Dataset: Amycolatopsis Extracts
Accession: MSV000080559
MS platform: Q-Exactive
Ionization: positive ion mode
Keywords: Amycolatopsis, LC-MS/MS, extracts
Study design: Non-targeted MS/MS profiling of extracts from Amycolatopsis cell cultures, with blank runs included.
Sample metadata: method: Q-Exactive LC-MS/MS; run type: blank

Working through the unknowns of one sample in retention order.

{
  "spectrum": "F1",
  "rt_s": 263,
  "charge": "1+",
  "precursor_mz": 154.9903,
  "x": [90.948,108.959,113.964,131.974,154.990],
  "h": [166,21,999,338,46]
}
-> Likely inorganic or metal-containing ion.

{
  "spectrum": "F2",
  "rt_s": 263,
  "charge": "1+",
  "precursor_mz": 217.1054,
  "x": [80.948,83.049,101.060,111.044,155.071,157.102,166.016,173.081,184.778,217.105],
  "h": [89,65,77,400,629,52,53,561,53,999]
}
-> Likely formula C10H16O5 ([M+H]+, ion C10H17O5+).
Peak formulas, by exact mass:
  83.049 C5H7O+
  101.060 C5H9O2+
  111.044 C6H7O2+
  155.071 C8H11O3+
  173.081 C8H13O4+
  217.105 precursor
Chance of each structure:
  0.30 Lactone G (AA-DEG), O=C1CCCCC(=O)OCCOCCO1 as [M+H]+
  0.17 bis(2-hydroxyethyl) hexanedioate, O=C(CCCCC(=O)OCCO)OCCO as [M+H-H2O]+
  0.53 not listed

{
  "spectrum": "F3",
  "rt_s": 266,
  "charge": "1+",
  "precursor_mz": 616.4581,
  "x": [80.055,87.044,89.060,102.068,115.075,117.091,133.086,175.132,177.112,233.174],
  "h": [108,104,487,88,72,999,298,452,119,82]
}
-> Likely PPG (10), CC(O)COC(C)COC(C)COC(C)COC(C)COC(C)COC(C)COC(C)COC(C)COC(C)CO or a close isomer (C30H62O11, [M+NH4]+). Class: Organooxygen compounds. A better scan would help confirm this.
Peak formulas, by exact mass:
  87.044 C4H7O2+
  89.060 C4H9O2+
  115.075 C6H11O2+
  117.091 C6H13O2+
  133.086 C6H13O3+
  175.132 C9H19O3+
  177.112 C8H17O4+
  233.174 C12H25O4+
Chance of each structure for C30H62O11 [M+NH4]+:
  0.43 PPG (10), CC(O)COC(C)COC(C)COC(C)COC(C)COC(C)COC(C)COC(C)COC(C)COC(C)CO
  0.04 CC(O)COC(C)COC(C)COC(C)COC(C)COCC(C)OCC(C)OCC(C)OCC(C)OCC(C)O
  0.53 not listed

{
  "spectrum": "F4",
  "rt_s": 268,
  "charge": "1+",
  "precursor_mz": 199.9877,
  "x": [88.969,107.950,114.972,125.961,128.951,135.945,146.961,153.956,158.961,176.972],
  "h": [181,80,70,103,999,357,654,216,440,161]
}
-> Likely inorganic or metal-containing ion.

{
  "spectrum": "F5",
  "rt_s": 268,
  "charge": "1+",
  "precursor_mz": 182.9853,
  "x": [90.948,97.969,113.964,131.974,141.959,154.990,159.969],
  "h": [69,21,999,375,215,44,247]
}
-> Likely inorganic or metal-containing ion.

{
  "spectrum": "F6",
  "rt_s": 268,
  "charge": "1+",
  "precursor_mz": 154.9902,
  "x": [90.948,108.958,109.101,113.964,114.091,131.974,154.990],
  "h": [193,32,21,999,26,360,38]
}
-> Likely inorganic or metal-containing ion.

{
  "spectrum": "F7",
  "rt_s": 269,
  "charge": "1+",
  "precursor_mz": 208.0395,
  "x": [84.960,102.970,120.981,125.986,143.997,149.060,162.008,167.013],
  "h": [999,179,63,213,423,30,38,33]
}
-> Likely calcium adduct ion: CaC7H10N3O2+.

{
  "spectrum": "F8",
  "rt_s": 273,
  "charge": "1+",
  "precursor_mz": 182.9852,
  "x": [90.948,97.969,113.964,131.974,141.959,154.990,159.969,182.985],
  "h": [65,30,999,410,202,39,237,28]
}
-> Likely inorganic or metal-containing ion.

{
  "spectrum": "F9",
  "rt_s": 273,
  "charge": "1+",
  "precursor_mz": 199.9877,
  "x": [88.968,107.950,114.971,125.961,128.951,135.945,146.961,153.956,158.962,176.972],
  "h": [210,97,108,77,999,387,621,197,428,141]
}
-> Likely inorganic or metal-containing ion.

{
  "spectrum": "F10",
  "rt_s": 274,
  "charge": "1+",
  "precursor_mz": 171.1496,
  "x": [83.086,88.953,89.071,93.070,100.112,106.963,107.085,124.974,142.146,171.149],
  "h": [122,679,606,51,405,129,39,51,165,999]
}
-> Likely formula C9H18N2O ([M+H]+, ion C9H19N2O+).
Peak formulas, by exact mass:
  83.086 C6H11+
  89.071 C3H9N2O+
  93.070 C7H9+
  100.112 C6H14N+
  107.085 C8H11+
  171.149 precursor
Chance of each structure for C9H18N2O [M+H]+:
  0.16 2-amino-N-cyclohexylpropanamide, CC(N)C(=O)NC1CCCCC1
  0.04 1-Cyclohexyl-3-ethylurea, CCNC(=O)NC1CCCCC1
  0.80 not listed

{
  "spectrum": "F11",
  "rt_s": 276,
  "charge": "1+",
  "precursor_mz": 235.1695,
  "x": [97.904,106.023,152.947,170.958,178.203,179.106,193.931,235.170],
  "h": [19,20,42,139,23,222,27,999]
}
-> Tentatively 3,5-Ditert-butyl-4-hydroxybenzaldehyde, CC(C)(C)c1cc(C=O)cc(C(C)(C)C)c1O (C15H22O2, [M+H]+).

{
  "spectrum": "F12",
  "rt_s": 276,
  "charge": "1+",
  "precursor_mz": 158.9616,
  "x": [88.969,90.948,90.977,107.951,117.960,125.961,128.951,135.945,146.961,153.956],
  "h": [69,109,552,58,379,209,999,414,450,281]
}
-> Likely inorganic or metal-containing ion.

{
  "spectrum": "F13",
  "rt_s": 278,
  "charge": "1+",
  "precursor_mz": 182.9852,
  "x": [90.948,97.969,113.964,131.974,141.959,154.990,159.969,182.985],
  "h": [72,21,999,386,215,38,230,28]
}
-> Likely inorganic or metal-containing ion.

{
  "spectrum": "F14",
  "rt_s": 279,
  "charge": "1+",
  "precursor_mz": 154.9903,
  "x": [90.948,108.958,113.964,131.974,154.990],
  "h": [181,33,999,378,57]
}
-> Likely inorganic or metal-containing ion.

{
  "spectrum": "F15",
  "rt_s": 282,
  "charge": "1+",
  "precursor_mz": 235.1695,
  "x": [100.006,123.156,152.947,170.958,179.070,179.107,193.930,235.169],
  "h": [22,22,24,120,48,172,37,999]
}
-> Ion formula probably C15H23O2+.

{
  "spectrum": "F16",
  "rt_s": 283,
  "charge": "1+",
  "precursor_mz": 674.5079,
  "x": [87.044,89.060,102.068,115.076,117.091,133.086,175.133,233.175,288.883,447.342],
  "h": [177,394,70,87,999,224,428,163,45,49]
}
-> Tentatively PPG (11), CC(O)COC(C)COC(C)COC(C)COC(C)COC(C)COC(C)COC(C)COC(C)COC(C)COC(C)CO (C33H68O12, [M+NH4]+). Class: Organooxygen compounds.
Peak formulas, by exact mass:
  87.044 C4H7O2+
  89.060 C4H9O2+
  115.076 C6H11O2+
  117.091 C6H13O2+
  133.086 C6H13O3+
  175.133 C9H19O3+
  233.175 C12H25O4+
Chance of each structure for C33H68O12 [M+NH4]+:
  0.52 PPG (11), CC(O)COC(C)COC(C)COC(C)COC(C)COC(C)COC(C)COC(C)COC(C)COC(C)COC(C)CO
  0.48 not listed

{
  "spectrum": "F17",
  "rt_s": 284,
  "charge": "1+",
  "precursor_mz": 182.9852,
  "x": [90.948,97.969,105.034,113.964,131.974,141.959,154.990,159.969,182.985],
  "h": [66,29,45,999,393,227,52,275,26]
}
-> Likely inorganic or metal-containing ion.

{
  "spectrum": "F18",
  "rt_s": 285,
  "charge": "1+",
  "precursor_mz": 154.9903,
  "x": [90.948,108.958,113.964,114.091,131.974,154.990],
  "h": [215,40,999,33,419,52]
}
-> Likely iron adduct ion: FeC4H7N2O+.

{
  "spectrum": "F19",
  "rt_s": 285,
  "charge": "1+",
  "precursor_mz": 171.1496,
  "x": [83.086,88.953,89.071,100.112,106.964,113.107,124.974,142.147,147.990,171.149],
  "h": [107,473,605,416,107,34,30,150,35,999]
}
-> Likely formula C9H18N2O ([M+H]+, ion C9H19N2O+).
Peak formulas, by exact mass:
  83.086 C6H11+
  89.071 C3H9N2O+
  100.112 C6H14N+
  113.107 C6H13N2+
  171.149 precursor
Chance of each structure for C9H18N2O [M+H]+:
  0.30 3-Cyclohexyl-1,1-dimethylurea, CN(C)C(=O)NC1CCCCC1
  0.04 1-Cyclohexyl-3-ethylurea, CCNC(=O)NC1CCCCC1
  0.66 not listed

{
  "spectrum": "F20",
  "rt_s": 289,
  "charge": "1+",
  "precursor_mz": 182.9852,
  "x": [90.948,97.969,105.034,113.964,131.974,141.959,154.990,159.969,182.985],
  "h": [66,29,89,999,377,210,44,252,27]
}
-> Likely inorganic or metal-containing ion.

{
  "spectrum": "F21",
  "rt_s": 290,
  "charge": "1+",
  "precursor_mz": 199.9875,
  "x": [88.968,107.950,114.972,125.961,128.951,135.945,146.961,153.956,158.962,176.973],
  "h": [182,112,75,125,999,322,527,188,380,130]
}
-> Likely inorganic or metal-containing ion.

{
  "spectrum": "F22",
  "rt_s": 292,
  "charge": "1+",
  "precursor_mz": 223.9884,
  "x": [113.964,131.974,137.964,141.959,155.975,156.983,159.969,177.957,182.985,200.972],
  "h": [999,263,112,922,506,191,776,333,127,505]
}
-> Likely inorganic or metal-containing ion.

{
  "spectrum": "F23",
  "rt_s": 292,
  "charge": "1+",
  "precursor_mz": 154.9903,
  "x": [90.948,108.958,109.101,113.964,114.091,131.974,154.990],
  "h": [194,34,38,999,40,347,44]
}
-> Likely inorganic or metal-containing ion.

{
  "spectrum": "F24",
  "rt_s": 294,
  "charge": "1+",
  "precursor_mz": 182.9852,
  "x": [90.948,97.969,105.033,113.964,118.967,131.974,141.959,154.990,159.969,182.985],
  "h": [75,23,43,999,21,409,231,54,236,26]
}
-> Likely inorganic or metal-containing ion.

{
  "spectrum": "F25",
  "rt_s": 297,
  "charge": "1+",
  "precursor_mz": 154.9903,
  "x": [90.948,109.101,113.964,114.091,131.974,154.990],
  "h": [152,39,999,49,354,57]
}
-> Likely iron adduct ion: FeC4H7N2O+.

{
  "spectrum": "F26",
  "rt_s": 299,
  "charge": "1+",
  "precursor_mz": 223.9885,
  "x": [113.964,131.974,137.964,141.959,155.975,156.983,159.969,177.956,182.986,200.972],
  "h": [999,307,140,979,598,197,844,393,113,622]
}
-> Likely inorganic or metal-containing ion.

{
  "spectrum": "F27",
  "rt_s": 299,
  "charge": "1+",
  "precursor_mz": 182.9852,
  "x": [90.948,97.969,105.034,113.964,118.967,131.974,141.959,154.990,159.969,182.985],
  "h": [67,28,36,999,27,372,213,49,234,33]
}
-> Likely inorganic or metal-containing ion.

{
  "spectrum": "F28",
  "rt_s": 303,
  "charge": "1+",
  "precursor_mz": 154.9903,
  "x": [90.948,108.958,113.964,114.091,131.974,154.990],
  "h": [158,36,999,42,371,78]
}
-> Likely iron adduct ion: FeC4H7N2O+.

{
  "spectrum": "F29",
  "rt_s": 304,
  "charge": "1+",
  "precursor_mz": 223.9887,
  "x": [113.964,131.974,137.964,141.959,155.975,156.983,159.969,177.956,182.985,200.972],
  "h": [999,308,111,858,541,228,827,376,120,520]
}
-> Likely inorganic or metal-containing ion.

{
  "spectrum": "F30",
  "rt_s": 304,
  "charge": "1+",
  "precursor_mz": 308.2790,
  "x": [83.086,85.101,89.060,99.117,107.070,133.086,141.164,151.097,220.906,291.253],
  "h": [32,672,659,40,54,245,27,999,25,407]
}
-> [M+NH4]+ of C16H34O4; a weak lead is 2-[2-(2-decoxyethoxy)ethoxy]ethanol, CCCCCCCCCCOCCOCCOCCO or something close to it.
Peak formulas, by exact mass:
  85.101 C6H13+
  99.117 C7H15+
  107.070 C4H11O3+
  151.097 C6H15O4+
  291.253 C16H35O4+
Chance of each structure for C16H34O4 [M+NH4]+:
  0.56 2-[2-(2-decoxyethoxy)ethoxy]ethanol, CCCCCCCCCCOCCOCCOCCO
  0.11 2-[2-[2-(8-methylnonoxy)ethoxy]ethoxy]ethanol, CC(C)CCCCCCCOCCOCCOCCO
  0.33 not listed

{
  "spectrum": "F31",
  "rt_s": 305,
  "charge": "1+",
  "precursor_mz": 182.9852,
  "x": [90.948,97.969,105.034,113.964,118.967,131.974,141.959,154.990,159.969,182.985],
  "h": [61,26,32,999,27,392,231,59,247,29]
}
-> Likely inorganic or metal-containing ion.

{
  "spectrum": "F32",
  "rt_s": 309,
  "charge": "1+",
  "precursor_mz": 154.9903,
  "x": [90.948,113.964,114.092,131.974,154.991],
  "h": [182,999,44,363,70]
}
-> Likely inorganic or metal-containing ion.

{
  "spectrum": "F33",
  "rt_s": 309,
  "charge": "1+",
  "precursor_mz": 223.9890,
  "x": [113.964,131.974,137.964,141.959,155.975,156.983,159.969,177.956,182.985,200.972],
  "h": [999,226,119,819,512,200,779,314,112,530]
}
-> Likely inorganic or metal-containing ion.

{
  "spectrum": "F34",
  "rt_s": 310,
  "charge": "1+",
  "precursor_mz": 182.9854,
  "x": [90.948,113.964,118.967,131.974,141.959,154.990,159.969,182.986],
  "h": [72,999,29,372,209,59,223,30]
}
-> Likely inorganic or metal-containing ion.
